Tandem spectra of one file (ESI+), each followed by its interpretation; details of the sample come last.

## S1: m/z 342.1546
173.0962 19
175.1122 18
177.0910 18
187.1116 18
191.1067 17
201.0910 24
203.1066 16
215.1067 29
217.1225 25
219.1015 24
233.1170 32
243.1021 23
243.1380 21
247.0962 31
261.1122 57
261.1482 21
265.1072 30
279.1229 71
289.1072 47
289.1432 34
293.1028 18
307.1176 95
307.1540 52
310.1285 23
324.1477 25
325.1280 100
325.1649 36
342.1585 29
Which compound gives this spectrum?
Composition C16H24NO7+; not identified further. (p = 1.00). Elutes at 297 s.
Peaks: 173.0962: C12H13O+; 175.1122: C12H15O+; 177.0910: C11H13O2+; 187.1116: C13H15O+; 191.1067: C12H15O2+; 201.0910: C13H13O2+; 203.1066: C13H15O2+; 215.1067: C14H15O2+; 217.1225: C14H17O2+; 219.1015: C13H15O3+; 233.1170: C14H17O3+; 243.1021: C15H15O3+; 261.1122: C15H17O4+; 265.1072: C14H17O5+; 279.1229: C15H19O5+; 289.1072: C16H17O5+; 293.1028: C15H17O6+; 307.1176: C16H19O6+; 310.1285: C15H20NO6+; 342.1585: C16H24NO7+ (precursor)

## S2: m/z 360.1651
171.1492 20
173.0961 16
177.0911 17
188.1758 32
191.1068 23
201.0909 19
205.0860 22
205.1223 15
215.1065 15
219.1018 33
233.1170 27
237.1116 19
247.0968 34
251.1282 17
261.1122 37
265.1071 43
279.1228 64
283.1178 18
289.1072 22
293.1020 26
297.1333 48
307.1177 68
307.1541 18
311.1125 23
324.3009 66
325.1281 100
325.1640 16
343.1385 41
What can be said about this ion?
Likely formula C16H22O8 ([M+NH4]+, ion C16H26NO8+). (p = 0.97). Elutes at 282 s.
Peaks: 173.0961: C12H13O+; 177.0911: C11H13O2+; 191.1068: C12H15O2+; 201.0909: C13H13O2+; 205.1223: C13H17O2+; 215.1065: C14H15O2+; 219.1018: C13H15O3+; 233.1170: C14H17O3+; 247.0968: C14H15O4+; 251.1282: C14H19O4+; 261.1122: C15H17O4+; 265.1071: C14H17O5+; 279.1228: C15H19O5+; 283.1178: C14H19O6+; 289.1072: C16H17O5+; 293.1020: C15H17O6+; 297.1333: C15H21O6+; 307.1177: C16H19O6+

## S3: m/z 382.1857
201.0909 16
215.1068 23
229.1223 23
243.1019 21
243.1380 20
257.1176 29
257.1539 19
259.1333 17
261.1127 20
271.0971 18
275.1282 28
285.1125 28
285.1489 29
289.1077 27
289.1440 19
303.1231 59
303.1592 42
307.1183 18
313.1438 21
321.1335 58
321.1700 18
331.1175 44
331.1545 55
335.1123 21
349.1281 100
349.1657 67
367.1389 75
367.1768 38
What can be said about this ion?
Best ion formula, uncertain: C19H28NO7+. (p = 0.85). Elutes at 307 s.
Peaks: 201.0909: C13H13O2+; 215.1068: C14H15O2+; 229.1223: C15H17O2+; 243.1380: C16H19O2+; 257.1176: C16H17O3+; 257.1539: C17H21O2+; 259.1333: C16H19O3+; 261.1127: C15H17O4+; 271.0971: C16H15O4+; 275.1282: C16H19O4+; 285.1125: C17H17O4+; 285.1489: C18H21O3+; 289.1077: C16H17O5+; 289.1440: C17H21O4+; 303.1231: C17H19O5+; 303.1592: C18H23O4+; 307.1183: C16H19O6+; 321.1335: C17H21O6+; 321.1700: C18H25O5+

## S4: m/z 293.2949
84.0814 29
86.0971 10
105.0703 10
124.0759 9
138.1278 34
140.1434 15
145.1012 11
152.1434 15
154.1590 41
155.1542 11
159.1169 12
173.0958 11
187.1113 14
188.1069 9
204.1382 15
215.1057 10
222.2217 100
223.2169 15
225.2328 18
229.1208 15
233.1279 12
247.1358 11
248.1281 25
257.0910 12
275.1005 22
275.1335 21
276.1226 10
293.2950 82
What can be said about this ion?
Best ion formula, uncertain: C19H37N2+. (p = 0.83). Elutes at 284 s.
Peaks: 84.0814: C5H10N+; 86.0971: C5H12N+; 105.0703: C8H9+; 138.1278: C9H16N+; 140.1434: C9H18N+; 145.1012: C11H13+; 152.1434: C10H18N+; 154.1590: C10H20N+; 155.1542: C9H19N2+; 159.1169: C12H15+; 222.2217: C15H28N+; 223.2169: C14H27N2+; 225.2328: C14H29N2+; 293.2950: C19H37N2+ (precursor)

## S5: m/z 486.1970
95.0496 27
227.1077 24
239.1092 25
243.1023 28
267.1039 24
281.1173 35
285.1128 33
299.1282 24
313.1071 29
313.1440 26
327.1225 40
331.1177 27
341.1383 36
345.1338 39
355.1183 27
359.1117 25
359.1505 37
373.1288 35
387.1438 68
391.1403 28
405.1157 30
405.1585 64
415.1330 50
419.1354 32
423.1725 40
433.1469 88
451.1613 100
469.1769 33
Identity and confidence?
Likely formula C22H28O11 ([M+NH4]+, ion C22H32NO11+). Elutes at 275 s.

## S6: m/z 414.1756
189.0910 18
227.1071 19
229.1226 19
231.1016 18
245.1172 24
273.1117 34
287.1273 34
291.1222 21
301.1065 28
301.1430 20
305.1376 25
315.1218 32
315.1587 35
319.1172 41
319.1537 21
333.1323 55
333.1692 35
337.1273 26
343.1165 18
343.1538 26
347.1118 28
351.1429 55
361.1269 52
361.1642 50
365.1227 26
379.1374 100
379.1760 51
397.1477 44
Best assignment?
Composition C19H28NO9+; not identified further. This scan alone may not settle the call. Elutes at 312 s.

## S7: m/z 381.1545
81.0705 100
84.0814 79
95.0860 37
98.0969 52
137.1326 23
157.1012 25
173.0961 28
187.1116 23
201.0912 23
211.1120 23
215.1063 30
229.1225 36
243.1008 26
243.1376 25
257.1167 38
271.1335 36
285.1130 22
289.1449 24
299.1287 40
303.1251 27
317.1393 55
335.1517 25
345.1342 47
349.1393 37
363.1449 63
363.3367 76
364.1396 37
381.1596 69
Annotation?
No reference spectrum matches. No formula scored well. Mass differences fit H2O to 363.1449, 2 H2O to 345.1342, CH2O2 + H2O to 317.1393, C6H12O6 to 201.0912. Fragments with one fitting formula: 157.1012 C12H13+, 137.1326 C10H17+, 98.0969 C6H12N+, 95.0860 C7H11+, 84.0814 C5H10N+, 81.0705 C6H9+. Often a marker: 84.0814 (lysine or pipecolate immonium); isomers are possible. Elutes at 278 s.

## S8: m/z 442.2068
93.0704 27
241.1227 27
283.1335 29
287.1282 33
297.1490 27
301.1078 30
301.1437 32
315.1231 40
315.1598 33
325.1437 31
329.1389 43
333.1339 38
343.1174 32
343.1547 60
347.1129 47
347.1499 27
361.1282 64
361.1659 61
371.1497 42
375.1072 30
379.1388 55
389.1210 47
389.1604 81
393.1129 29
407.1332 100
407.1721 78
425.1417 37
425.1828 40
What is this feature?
Likely formula C21H28O9 ([M+NH4]+, ion C21H32NO9+). (p = 0.91). Elutes at 303 s.
Peaks: 93.0704: C7H9+; 241.1227: C16H17O2+; 283.1335: C18H19O3+; 297.1490: C19H21O3+; 301.1437: C18H21O4+; 315.1231: C18H19O5+; 315.1598: C19H23O4+; 325.1437: C20H21O4+; 329.1389: C19H21O5+; 333.1339: C18H21O6+; 343.1547: C20H23O5+; 347.1129: C18H19O7+; 347.1499: C19H23O6+; 361.1659: C20H25O6+; 371.1497: C21H23O6+; 379.1388: C19H23O8+; 389.1604: C21H25O7+; 407.1721: C21H27O8+; 425.1828: C21H29O9+

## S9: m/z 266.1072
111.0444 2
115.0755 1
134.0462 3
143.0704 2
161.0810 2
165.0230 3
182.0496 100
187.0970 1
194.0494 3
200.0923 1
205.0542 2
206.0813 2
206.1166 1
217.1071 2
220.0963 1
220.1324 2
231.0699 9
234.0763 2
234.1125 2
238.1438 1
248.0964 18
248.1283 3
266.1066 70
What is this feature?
Likely CSc1nc(NCC=C(C)CO)c2[nH]cnc2n1 (C11H15N5OS, [M+H]+). Class: Imidazopyrimidines. (p = 0.79). Elutes at 281 s.
Peaks: 182.0496: C6H8N5S+ from *Nc1nc(SC)nc2nc[nH]c12; 231.0699: C11H11N4S+; 248.0964: C11H14N5S+; 266.1066: C11H16N5OS+ (precursor)
Ranked candidates for C11H15N5OS [M+H]+: CSc1nc(NCC=C(C)CO)c2[nH]cnc2n1, p=79%; something else, p=21%

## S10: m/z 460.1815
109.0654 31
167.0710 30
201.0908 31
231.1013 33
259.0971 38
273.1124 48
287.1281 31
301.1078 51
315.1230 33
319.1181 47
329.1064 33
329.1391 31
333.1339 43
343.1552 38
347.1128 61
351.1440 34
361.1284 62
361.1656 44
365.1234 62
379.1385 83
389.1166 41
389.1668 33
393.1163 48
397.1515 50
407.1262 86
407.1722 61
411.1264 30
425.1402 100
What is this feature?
Likely formula C20H26O11 ([M+NH4]+, ion C20H30NO11+). (p = 0.96). Elutes at 278 s.
Peaks: 109.0654: C7H9O+; 167.0710: C9H11O3+; 201.0908: C13H13O2+; 231.1013: C14H15O3+; 287.1281: C17H19O4+; 301.1078: C17H17O5+; 315.1230: C18H19O5+; 319.1181: C17H19O6+; 329.1391: C19H21O5+; 333.1339: C18H21O6+; 347.1128: C18H19O7+; 351.1440: C18H23O7+; 361.1284: C19H21O7+; 365.1234: C18H21O8+; 397.1515: C19H25O9+

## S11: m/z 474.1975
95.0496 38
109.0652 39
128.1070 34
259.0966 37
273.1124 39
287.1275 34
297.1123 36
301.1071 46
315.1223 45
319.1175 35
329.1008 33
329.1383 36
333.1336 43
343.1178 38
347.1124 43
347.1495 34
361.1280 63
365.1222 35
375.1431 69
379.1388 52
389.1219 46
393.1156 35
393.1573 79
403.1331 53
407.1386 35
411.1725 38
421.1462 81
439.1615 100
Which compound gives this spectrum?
Composition C21H32NO11+; not identified further. Elutes at 289 s.

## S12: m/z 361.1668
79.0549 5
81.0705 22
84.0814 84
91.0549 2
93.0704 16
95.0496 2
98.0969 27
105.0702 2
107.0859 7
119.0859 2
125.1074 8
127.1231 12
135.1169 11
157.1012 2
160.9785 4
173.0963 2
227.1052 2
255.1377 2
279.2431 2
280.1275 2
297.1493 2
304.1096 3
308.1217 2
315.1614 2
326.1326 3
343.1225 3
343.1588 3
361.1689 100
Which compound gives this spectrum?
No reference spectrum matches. Ranked ion formulas (unconfirmed): C20H26ClN2O2+ (score 0.21, explains 79%). Fragments with one fitting formula: 135.1169 C10H15+, 127.1231 C7H15N2+, 125.1074 C7H13N2+, 107.0859 C8H11+, 98.0969 C6H12N+, 93.0704 C7H9+, 84.0814 C5H10N+, 81.0705 C6H9+, 79.0549 C6H7+. Often a marker: 84.0814 (lysine or pipecolate immonium); isomers are possible. Elutes at 297 s.

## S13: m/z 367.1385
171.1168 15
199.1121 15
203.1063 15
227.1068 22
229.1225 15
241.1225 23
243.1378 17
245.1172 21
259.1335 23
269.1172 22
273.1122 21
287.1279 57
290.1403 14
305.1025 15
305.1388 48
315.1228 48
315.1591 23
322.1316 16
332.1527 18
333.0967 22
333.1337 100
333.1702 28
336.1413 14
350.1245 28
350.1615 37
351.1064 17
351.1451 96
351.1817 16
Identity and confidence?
Best ion formula, uncertain: C18H23O8+. This scan alone may not settle the call. Elutes at 282 s.

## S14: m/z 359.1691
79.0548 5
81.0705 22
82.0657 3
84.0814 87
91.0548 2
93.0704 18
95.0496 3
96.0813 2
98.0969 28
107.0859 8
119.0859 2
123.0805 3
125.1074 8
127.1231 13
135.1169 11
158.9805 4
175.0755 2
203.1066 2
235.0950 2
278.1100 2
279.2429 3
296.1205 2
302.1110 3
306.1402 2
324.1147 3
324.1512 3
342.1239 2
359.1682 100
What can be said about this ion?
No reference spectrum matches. No formula scored well. Fragments with one fitting formula: 135.1169 C10H15+, 127.1231 C7H15N2+, 125.1074 C7H13N2+, 107.0859 C8H11+, 98.0969 C6H12N+, 93.0704 C7H9+, 84.0814 C5H10N+, 81.0705 C6H9+, 79.0548 C6H7+. Often a marker: 84.0814 (lysine or pipecolate immonium); isomers are possible. Elutes at 298 s.

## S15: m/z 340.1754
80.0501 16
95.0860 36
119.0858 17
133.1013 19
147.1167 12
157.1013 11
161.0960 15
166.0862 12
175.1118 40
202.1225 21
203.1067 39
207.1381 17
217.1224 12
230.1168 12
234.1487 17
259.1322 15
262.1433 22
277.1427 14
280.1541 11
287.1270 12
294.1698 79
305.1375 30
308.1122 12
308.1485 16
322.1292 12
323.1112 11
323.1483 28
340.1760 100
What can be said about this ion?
Composition C17H26NO6+; not identified further. (p = 1.00). Elutes at 311 s.
Peaks: 80.0501: C5H6N+; 95.0860: C7H11+; 119.0858: C9H11+; 133.1013: C10H13+; 147.1167: C11H15+; 157.1013: C12H13+; 161.0960: C11H13O+; 166.0862: C9H12NO2+; 175.1118: C12H15O+; 202.1225: C13H16NO+; 203.1067: C13H15O2+; 207.1381: C13H19O2+; 217.1224: C14H17O2+; 234.1487: C14H20NO2+; 340.1760: C17H26NO6+ (precursor)

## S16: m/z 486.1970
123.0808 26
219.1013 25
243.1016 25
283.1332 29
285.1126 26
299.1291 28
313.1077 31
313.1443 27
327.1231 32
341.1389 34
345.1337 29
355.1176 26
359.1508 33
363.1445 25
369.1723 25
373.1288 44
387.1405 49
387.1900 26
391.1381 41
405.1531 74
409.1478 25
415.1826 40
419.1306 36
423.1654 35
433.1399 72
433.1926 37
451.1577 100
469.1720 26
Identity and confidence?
Composition C22H32NO11+; not identified further. Elutes at 304 s.

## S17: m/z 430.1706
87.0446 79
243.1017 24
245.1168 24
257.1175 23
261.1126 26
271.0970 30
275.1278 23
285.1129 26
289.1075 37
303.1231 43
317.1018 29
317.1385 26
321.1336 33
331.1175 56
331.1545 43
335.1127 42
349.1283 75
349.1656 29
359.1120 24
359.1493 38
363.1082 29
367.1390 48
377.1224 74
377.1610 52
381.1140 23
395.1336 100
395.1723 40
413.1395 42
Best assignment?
Likely formula C19H24O10 ([M+NH4]+, ion C19H28NO10+). (p = 0.96). Elutes at 274 s.
Peaks: 87.0446: C4H7O2+; 257.1175: C16H17O3+; 261.1126: C15H17O4+; 271.0970: C16H15O4+; 275.1278: C16H19O4+; 285.1129: C17H17O4+; 289.1075: C16H17O5+; 303.1231: C17H19O5+; 317.1385: C18H21O5+; 321.1336: C17H21O6+; 335.1127: C17H19O7+; 349.1283: C18H21O7+; 363.1082: C18H19O8+; 367.1390: C18H23O8+

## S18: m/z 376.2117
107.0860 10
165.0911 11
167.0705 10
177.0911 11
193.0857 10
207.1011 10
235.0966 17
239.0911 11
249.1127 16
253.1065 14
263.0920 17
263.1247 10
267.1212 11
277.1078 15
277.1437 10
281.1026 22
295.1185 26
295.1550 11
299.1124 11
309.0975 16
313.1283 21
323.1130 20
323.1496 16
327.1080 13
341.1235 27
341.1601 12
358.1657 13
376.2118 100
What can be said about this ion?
Best ion formula, uncertain: C21H30NO5+. This scan alone may not settle the call. Elutes at 302 s.

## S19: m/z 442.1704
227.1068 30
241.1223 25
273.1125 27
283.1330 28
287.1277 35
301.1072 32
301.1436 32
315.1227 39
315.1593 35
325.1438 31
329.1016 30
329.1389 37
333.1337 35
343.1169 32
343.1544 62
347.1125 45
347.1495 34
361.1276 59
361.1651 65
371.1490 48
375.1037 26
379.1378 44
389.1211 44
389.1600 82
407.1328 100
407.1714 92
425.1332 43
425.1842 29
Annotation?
Likely formula C20H24O10 ([M+NH4]+, ion C20H28NO10+). Elutes at 304 s.

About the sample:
Source given for the study: environmental samples
Mass spectrometer: Q Exactive
Preparation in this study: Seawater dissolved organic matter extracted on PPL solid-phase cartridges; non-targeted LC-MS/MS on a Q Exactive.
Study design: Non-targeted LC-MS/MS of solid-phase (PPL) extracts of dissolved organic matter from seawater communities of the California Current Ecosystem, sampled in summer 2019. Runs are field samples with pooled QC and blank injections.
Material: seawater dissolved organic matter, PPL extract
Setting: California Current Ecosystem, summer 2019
Extract: PPL solid-phase extraction
Title: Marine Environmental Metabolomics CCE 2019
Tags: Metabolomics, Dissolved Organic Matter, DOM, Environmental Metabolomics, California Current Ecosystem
